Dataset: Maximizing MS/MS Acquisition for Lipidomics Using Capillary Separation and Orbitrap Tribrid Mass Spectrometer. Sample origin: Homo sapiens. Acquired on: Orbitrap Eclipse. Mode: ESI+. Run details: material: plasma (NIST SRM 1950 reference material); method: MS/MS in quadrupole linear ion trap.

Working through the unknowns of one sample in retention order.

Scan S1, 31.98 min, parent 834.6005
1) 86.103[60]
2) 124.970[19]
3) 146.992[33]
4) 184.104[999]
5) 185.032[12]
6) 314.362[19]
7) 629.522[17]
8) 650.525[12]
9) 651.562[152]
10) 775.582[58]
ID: Tentative composition C48H85NO8P+. Some main peaks are unassigned, so the spectrum may be mixed.

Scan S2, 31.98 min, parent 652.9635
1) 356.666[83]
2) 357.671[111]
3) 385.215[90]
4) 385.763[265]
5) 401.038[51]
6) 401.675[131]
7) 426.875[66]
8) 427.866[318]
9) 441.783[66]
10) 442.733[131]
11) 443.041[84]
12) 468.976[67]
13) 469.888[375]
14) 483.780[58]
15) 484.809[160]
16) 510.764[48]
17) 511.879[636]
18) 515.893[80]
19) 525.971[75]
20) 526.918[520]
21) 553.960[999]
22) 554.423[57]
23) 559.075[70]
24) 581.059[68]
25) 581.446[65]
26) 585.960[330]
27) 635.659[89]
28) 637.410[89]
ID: Likely inorganic or metal-containing ion.

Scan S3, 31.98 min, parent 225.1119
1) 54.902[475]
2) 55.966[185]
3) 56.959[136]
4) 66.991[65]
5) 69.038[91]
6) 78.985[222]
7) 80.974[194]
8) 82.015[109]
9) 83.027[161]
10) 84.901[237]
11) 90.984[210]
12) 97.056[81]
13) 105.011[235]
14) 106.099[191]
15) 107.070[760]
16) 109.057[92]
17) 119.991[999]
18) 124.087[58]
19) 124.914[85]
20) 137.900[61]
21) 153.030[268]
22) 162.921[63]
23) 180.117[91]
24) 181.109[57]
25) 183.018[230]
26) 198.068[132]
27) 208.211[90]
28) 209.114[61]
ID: Composition C12H17O4+; not identified further. A better scan would help confirm this. Some main peaks are unassigned, so the spectrum may be mixed.

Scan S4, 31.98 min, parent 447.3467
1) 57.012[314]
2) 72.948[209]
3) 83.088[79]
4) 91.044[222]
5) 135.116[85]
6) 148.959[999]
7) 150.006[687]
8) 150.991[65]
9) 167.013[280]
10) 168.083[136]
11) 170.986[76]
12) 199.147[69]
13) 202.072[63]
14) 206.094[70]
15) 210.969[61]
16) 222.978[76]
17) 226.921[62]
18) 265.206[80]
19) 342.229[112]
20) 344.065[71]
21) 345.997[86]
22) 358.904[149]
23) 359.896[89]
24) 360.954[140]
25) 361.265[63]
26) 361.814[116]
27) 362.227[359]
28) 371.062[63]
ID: Tentative composition C28H47O4+. Some main peaks are unassigned, so the spectrum may be mixed.

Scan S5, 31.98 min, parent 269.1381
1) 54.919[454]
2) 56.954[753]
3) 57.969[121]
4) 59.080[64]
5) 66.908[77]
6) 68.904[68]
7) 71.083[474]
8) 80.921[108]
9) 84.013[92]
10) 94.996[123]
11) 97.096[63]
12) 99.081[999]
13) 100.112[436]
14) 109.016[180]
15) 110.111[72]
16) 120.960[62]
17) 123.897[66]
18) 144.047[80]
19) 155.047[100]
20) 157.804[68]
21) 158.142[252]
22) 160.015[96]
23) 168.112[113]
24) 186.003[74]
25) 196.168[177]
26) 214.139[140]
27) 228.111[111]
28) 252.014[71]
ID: No formula scored well. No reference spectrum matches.

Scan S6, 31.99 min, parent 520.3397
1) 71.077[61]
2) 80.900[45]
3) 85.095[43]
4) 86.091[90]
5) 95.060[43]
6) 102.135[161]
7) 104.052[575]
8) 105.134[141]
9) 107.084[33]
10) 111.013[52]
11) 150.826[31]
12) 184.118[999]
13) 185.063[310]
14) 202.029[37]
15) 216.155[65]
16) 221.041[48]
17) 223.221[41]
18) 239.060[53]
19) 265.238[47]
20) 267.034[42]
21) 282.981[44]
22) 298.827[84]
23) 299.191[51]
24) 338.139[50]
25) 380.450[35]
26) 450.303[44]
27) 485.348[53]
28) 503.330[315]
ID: Composition C26H51NO7P+; not identified further. A better scan would help confirm this. Some main peaks are unassigned, so the spectrum may be mixed.

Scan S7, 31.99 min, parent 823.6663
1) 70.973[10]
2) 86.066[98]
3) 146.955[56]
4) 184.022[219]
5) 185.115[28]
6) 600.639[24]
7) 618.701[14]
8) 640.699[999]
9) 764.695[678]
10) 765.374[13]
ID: Composition C46H93N2NaO6P+; not identified further. A better scan would help confirm this.

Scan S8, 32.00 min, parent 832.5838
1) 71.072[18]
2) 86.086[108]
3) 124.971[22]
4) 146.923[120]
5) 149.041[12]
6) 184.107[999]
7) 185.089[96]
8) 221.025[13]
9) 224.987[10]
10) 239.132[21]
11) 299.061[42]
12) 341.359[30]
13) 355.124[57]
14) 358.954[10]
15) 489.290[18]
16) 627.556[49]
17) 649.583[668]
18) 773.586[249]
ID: Tentative composition C48H83NO8P+. A better scan would help confirm this.

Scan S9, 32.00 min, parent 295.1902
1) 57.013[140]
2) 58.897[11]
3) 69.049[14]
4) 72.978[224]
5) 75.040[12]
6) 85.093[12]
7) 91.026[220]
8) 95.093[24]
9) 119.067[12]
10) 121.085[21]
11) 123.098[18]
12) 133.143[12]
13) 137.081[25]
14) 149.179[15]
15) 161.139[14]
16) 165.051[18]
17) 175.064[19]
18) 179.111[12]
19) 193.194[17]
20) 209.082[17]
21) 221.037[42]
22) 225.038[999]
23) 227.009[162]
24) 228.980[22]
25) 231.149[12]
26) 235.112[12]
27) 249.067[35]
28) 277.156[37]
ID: Likely siloxane background ion. A better scan would help confirm this.

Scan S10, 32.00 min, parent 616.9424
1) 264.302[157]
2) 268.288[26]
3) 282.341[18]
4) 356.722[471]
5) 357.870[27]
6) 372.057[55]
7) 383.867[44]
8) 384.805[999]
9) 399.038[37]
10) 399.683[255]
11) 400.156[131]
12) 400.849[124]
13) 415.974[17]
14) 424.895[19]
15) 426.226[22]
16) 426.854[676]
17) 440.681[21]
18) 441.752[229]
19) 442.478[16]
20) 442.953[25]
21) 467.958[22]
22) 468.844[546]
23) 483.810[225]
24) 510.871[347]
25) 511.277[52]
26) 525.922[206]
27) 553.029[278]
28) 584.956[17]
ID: Likely inorganic or metal-containing ion.

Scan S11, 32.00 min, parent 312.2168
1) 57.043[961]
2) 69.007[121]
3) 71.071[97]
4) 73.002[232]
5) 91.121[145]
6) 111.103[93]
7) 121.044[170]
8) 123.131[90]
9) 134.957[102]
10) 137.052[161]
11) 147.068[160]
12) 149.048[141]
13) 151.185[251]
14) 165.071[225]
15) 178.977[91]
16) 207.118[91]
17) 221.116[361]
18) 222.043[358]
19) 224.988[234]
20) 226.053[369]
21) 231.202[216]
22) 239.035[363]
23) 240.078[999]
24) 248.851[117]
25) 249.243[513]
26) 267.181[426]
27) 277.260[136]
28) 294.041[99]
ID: Tentative composition C17H30NO4+. Some main peaks are unassigned, so the spectrum may be mixed.

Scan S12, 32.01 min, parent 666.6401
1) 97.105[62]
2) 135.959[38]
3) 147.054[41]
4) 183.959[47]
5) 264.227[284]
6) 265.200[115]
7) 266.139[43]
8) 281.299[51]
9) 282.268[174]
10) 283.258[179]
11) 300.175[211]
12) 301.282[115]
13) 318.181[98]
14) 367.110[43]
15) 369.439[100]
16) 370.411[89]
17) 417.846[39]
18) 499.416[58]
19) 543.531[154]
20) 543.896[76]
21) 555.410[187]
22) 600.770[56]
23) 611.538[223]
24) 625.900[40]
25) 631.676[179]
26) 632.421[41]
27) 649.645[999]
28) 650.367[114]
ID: Tentative composition C42H84NO4+. Some main peaks are unassigned, so the spectrum may be mixed.

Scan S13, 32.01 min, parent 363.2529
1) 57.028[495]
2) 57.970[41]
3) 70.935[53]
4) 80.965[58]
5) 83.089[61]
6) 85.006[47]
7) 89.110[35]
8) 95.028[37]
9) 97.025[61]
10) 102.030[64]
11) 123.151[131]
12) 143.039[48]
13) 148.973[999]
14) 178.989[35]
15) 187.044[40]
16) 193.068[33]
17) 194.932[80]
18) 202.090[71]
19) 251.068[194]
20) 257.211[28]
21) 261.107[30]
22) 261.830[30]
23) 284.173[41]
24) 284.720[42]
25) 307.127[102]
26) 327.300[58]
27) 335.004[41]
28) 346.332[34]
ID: Composition C22H35O4+; not identified further. A better scan would help confirm this. Some main peaks are unassigned, so the spectrum may be mixed.

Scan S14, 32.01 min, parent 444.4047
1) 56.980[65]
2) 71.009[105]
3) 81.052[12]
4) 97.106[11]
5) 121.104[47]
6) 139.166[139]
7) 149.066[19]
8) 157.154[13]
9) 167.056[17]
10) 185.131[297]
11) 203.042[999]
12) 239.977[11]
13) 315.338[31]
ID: Composition C26H54NO4+; not identified further. A better scan would help confirm this. Some main peaks are unassigned, so the spectrum may be mixed.

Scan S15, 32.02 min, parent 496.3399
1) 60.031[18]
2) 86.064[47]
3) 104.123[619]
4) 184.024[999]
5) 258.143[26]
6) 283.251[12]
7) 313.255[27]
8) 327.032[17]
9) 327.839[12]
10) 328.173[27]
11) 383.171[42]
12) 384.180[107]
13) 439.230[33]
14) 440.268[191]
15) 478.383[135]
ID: Tentative composition C24H51NO7P+. A better scan would help confirm this.

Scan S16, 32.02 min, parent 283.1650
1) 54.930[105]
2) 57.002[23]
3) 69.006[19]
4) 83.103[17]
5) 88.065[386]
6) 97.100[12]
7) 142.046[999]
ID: Tentative composition C14H23N2O4+. A better scan would help confirm this. Some main peaks are unassigned, so the spectrum may be mixed.

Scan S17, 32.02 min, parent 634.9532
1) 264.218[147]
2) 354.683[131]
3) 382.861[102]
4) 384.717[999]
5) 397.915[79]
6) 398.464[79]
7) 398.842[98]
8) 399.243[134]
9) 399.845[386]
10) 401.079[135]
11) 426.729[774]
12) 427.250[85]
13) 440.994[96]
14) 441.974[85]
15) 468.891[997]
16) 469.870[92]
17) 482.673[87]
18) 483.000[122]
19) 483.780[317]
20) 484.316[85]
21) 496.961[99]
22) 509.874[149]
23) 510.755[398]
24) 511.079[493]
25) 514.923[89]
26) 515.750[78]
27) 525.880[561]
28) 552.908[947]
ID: Likely inorganic or metal-containing ion.

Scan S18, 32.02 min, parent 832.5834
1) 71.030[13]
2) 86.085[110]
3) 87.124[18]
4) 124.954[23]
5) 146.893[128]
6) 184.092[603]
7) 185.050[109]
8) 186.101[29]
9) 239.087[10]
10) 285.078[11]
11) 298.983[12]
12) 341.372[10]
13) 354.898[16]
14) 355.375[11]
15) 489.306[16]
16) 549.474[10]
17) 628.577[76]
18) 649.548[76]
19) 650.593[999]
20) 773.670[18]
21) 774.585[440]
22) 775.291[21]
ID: Tentative composition C48H83NO8P+. A better scan would help confirm this.

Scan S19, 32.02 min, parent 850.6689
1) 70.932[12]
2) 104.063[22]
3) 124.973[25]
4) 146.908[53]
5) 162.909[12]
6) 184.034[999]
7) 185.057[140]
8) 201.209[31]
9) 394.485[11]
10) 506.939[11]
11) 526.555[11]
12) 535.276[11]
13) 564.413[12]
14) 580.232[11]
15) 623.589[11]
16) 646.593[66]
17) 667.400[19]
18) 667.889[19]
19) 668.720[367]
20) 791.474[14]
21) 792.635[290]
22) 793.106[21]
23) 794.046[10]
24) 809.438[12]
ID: Composition C50H93NO7P+; not identified further. A better scan would help confirm this. Some main peaks are unassigned, so the spectrum may be mixed.
